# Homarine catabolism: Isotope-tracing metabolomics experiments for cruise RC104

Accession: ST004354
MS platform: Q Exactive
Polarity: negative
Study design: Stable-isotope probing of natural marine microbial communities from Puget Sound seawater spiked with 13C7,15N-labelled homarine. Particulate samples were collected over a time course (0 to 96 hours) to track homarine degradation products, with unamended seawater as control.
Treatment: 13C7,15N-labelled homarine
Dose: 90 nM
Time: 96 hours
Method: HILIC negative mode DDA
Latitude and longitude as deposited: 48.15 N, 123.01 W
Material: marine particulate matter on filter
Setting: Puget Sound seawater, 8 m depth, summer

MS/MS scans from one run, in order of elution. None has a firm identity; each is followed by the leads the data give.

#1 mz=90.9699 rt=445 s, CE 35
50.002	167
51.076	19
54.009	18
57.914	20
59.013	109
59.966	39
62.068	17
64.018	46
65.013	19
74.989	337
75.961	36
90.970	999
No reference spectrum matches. Formula: undetermined. The spectrum may be mixed.

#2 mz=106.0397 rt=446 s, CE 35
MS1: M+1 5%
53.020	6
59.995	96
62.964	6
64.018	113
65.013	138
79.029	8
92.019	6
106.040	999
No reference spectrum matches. Formula: undetermined. Fragments with one fitting formula: 79.029 C4H3N2-, 64.018 C4H2N-.

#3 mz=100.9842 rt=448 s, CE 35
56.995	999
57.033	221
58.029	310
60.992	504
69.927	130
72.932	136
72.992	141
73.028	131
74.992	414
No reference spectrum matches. Formula: undetermined. Neutral losses: CO2 to 56.995.

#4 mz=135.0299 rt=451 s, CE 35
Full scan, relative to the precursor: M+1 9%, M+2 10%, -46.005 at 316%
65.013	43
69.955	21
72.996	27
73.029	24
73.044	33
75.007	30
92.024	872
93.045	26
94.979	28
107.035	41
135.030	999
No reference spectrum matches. Formula: undetermined. Neutral losses: HNCO to 92.024. Fragments with one fitting formula: 92.024 C4H2N3-.

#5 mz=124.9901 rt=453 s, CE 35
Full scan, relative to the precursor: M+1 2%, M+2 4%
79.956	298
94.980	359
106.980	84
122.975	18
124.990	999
Likely inorganic or metal-containing ion. (p = 0.80)

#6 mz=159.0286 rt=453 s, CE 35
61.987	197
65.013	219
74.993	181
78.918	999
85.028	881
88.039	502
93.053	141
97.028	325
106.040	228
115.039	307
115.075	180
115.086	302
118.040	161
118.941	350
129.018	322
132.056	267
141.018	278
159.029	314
Tentative composition C6H7O5-. A better scan would help confirm this. The spectrum may be mixed.

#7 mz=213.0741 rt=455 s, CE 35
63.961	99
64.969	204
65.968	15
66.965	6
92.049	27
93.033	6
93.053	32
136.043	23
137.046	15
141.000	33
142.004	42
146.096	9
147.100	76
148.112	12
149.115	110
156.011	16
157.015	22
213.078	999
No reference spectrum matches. Formula: undetermined. Fragments with one fitting formula: 92.049 C6H6N-. The spectrum may be mixed.

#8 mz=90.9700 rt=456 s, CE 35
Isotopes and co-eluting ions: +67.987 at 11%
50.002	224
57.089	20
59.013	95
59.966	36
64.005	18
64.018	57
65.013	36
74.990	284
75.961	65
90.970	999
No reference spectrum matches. Formula: undetermined.

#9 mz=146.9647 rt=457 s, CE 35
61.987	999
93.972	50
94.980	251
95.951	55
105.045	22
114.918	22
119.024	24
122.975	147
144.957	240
Likely inorganic or metal-containing ion. (p = 0.80)

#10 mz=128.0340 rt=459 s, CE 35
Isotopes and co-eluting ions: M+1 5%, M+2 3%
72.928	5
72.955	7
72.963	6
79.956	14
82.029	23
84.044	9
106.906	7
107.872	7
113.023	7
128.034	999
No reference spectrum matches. Formula: undetermined. Neutral losses: CO2 to 84.044, CH2O2 to 82.029. Fragments with one fitting formula: 113.023 C5H5O3-, 84.044 C4H6NO-, 82.029 C4H4NO-. Possible markers: 113.023 (hexuronic acid or hexose fragment).

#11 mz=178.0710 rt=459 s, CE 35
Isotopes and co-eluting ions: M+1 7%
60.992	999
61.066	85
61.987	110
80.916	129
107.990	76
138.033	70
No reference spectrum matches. Formula candidates: C6H12NO5-, score 0.61. Under C6H12NO5-: assigned ions: 61.066 C3H9O-, 60.992 CHO3-.

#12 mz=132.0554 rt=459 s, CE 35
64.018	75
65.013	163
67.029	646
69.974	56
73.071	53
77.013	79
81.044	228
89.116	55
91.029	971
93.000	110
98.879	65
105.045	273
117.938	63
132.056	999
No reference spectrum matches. Formula: undetermined. Neutral losses: HCN to 105.045. Fragments with one fitting formula: 105.045 C6H5N2-, 91.029 C5H3N2-, 64.018 C4H2N-.

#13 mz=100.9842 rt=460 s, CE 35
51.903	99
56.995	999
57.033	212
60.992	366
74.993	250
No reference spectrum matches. Formula: undetermined. Neutral losses: CO2 to 56.995.

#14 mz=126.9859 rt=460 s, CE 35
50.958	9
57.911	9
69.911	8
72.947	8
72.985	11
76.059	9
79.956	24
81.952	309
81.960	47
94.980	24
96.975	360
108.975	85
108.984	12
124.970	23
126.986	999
Likely inorganic or metal-containing ion. (p = 0.80)

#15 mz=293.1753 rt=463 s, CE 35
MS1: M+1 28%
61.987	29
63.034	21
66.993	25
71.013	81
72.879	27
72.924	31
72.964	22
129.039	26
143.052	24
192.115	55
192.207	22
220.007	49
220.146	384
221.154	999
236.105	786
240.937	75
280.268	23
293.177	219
Ion formula C17H25O4-; adduct and structure open. A better scan would help confirm this.

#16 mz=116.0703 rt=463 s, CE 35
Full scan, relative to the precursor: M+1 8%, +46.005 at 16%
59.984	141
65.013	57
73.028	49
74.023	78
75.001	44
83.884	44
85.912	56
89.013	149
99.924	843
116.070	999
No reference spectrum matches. Formula: undetermined. Fragments with one fitting formula: 74.023 C2H4NO2-, 73.028 C3H5O2-.

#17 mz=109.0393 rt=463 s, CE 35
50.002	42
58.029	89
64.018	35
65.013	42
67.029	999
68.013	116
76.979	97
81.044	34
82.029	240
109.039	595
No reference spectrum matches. Formula: undetermined. Neutral losses: HCN to 82.029, C2H2O to 67.029. Fragments with one fitting formula: 82.029 C4H4NO-, 68.013 C3H2NO-, 67.029 C3H3N2-.

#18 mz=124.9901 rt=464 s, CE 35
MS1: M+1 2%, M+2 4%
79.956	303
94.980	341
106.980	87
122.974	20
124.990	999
Likely inorganic or metal-containing ion. (p = 0.80)

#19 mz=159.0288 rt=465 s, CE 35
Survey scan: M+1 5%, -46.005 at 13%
57.033	85	C3H5O-
61.987	61
65.013	102
78.918	383
85.028	999	C4H5O2- (loss of C2H2O3)
87.055	87
88.039	450
97.028	385	C5H5O2- (loss of CH2O3)
101.023	175	C4H5O3- (loss of C2H2O2)
106.040	93
115.039	368	C5H7O3- (loss of CO2)
115.075	90
115.086	274
118.941	61
129.018	414	C5H5O4- (loss of CH2O)
132.056	102
141.018	405	C6H5O4- (loss of H2O)
159.029	231	precursor
Tentative composition C6H7O5-. A better scan would help confirm this. (p = 0.79)

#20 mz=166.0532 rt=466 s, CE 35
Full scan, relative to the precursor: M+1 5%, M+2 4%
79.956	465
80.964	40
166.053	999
Likely inorganic or metal-containing ion. A better scan would help confirm this. (p = 0.78)

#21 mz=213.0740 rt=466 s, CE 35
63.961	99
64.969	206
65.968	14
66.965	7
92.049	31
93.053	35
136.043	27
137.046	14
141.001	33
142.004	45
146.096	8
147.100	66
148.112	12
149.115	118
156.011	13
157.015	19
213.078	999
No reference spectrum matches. Formula: undetermined. Fragments with one fitting formula: 92.049 C6H6N-. The spectrum may be mixed.

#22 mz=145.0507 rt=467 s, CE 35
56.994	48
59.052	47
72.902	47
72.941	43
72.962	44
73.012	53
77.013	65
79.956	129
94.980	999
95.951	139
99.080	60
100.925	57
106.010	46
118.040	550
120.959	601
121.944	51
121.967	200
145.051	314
Tentative composition C7H5N4-. The spectrum may be mixed.

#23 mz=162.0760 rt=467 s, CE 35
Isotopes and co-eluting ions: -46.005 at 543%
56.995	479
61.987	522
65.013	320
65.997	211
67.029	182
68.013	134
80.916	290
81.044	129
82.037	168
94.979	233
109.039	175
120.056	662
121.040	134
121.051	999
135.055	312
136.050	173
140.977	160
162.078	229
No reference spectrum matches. Formula: undetermined. Fragments with one fitting formula: 81.044 C4H5N2-, 67.029 C3H3N2-.

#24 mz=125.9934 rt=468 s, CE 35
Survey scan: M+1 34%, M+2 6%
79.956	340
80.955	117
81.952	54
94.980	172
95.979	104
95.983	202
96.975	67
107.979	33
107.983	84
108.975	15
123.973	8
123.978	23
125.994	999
Likely inorganic or metal-containing ion. (p = 0.80)

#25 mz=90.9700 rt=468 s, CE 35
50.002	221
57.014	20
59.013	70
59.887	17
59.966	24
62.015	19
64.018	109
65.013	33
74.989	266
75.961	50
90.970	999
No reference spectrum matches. Formula: undetermined. The spectrum may be mixed.
